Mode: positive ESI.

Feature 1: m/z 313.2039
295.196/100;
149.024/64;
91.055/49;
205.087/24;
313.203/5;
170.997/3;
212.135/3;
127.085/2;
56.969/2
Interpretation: Losses from the precursor: H2O to 295.196. Fragments with one fitting formula: 91.055 C7H7+. Possible markers: 91.055 (benzyl or tropylium). Observed at 134 s.

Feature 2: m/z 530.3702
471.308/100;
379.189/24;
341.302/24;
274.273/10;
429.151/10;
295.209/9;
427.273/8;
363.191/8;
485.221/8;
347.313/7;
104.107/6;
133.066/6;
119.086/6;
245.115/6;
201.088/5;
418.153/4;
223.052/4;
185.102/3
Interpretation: Fragments with one fitting formula: 119.086 C9H11+, 104.107 C5H14NO+. Observed at 134 s.

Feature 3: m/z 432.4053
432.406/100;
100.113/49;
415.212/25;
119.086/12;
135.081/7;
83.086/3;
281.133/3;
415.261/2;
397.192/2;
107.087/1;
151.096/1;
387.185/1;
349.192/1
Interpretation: Best ion formula, uncertain: C25H54NO4+. Confidence 0.58. Observed at 136 s.
Peaks:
432.406: C25H54NO4+ precursor
135.081: C9H11O+
119.086: C9H11+
100.113: C6H14N+
83.086: C6H11+

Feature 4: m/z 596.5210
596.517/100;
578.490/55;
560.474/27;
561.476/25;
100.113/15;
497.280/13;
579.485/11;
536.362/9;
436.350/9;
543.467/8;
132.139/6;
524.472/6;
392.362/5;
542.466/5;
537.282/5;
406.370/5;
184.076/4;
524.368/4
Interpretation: Fragments with one fitting formula: 132.139 C7H18NO+, 100.113 C6H14N+. Observed at 137 s.

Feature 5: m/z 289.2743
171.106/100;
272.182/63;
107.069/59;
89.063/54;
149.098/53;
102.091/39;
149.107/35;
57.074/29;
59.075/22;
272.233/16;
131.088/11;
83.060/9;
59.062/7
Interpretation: Best ion formula, uncertain: C17H37O3+. A better scan would help confirm this. Observed at 138 s.

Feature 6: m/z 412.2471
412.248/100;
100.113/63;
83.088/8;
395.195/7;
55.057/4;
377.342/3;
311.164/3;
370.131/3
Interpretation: Ranked ion formulas (unconfirmed): C25H34NO4+, score 0.29. Fragments with one fitting formula: 100.113 C6H14N+. Observed at 139 s.

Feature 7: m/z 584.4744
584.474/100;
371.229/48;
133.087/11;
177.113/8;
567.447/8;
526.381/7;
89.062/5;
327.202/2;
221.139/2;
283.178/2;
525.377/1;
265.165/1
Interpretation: Tentatively CCCCCCCCCCCCCCOCCOCCOCCOCCOCCOCCOCCOCCO or a related isomer (C30H62O9, [M+NH4]+). Class: Organooxygen compounds. Confidence 0.51. Observed at 139 s.
Peaks:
584.474: C30H66NO9+ precursor
567.447: C30H63O9+ (NH3 lost)
371.229: C16H35O9+
327.202: C14H31O8+
221.139: C10H21O5+
177.113: C8H17O4+
133.087: C6H13O3+
Ranked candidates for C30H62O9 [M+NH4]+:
CCCCCCCCCCCCCCOCCOCCOCCOCCOCCOCCOCCOCCO: 0.39
CCCCCCCCCCCCC(C)OCCOCCOCCOCCOCCOCCOCCOCCO (in silico): 0.05
not listed: 0.56

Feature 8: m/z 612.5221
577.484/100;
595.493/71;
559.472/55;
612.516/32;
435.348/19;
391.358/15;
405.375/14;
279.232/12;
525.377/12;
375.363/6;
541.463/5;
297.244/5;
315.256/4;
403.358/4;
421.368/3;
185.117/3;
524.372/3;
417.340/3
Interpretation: Likely formula C36H66O6 ([M+NH4]+, ion C36H70NO6+). Confidence 0.86. Observed at 139 s.
Peaks:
612.516: C36H70NO6+ precursor
595.493: C36H67O6+ (NH3 lost)
577.484: C36H65O5+ (H2O + NH3 lost)
559.472: C36H63O4+ (2 H2O + NH3 lost)
541.463: C36H61O3+ (H9NO3 lost)
405.375: C27H49O2+
391.358: C26H47O2+
375.363: C26H47O+
297.244: C18H33O3+
279.232: C18H31O2+

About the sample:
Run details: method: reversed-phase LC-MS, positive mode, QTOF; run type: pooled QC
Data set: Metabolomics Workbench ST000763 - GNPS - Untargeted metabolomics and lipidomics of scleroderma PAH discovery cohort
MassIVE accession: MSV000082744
